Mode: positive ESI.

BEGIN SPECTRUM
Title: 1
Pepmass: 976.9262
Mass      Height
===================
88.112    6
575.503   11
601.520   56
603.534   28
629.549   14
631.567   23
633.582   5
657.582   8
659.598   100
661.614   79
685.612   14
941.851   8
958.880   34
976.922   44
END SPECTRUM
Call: Best ion formula, uncertain: C62H122NO6+. Some main peaks are unassigned, so the spectrum may be mixed. Retention 11.2 min.

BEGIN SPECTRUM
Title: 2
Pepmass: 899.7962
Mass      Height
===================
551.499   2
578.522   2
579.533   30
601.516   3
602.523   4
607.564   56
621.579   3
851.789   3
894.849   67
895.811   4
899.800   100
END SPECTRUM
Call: Best ion formula, uncertain: C56H108NaO6+. Retention 11.2 min.

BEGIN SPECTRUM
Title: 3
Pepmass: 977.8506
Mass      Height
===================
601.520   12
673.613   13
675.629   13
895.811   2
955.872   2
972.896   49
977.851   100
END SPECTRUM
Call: Best ion formula, uncertain: C62H114NaO6+. Retention 11.3 min.

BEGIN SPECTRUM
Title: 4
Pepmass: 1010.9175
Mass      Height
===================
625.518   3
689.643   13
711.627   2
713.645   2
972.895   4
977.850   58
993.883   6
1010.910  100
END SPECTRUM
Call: Best ion formula, uncertain: C65H120NO6+. A better scan would help confirm this. Retention 11.3 min.

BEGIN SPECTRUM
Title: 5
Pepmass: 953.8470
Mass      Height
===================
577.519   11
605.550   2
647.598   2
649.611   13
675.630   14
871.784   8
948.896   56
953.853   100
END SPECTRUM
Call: Best ion formula, uncertain: C60H114NaO6+. This ion alone may not settle the call. Retention 11.5 min.

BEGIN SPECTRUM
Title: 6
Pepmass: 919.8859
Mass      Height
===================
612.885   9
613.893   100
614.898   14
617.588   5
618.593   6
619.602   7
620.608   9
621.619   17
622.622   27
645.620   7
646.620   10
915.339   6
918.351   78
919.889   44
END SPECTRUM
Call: Best ion formula, uncertain: C59H116NO5+. What was isolated is the M+1 isotope of that ion. Retention 11.6 min.

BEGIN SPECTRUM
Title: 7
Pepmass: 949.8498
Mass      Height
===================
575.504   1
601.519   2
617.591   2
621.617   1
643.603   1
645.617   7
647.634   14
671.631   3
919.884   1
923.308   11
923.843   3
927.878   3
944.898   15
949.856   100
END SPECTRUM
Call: Best ion formula, uncertain: C61H114NaO5+. This ion alone may not settle the call. Retention 11.6 min.

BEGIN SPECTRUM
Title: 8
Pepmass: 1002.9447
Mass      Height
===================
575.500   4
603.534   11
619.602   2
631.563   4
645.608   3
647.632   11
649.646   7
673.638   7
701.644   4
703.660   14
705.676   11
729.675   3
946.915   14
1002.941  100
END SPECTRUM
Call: Best ion formula, uncertain: C64H124NO6+. Likely class: Glycerolipids. Retention 11.9 min.
Fragment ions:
m/z 1002.941 C64H124NO6+ (precursor)
m/z 946.915 C61H120NO5+ (loss of C3H4O)
m/z 729.675 C48H89O4+
m/z 705.676 C46H89O4+
m/z 703.660 C46H87O4+
m/z 701.644 C46H85O4+
m/z 673.638 C44H83NO3+•
m/z 649.646 C43H85O3+
m/z 647.632 C43H83O3+
m/z 645.608 C42H79NO3+•
m/z 631.563 C41H75O4+
m/z 619.602 C41H79O3+
m/z 603.534 C39H71O4+
m/z 575.500 C37H67O4+

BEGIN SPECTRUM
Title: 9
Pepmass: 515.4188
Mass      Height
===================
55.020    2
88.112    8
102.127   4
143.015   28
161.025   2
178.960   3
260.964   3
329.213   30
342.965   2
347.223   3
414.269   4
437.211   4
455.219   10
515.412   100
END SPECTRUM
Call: Low-mass fragments fit 102.127 C6H16N+, 88.112 C5H14N+. No confident formula. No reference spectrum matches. Retention 12.2 min.

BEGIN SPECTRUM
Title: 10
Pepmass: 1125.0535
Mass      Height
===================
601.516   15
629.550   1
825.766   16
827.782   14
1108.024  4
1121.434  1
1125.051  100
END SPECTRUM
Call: Best ion formula, uncertain: C73H138NO6+. Retention 12.9 min.
Fragment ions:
m/z 1125.051 C73H138NO6+ (precursor)
m/z 1108.024 C73H135O6+ (loss of NH3)
m/z 827.782 C55H103O4+
m/z 825.766 C55H101O4+

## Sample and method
Species: Mus musculus
Time: 10 months
Material: plasma
Treatment: maternal control diet, no BPA
Data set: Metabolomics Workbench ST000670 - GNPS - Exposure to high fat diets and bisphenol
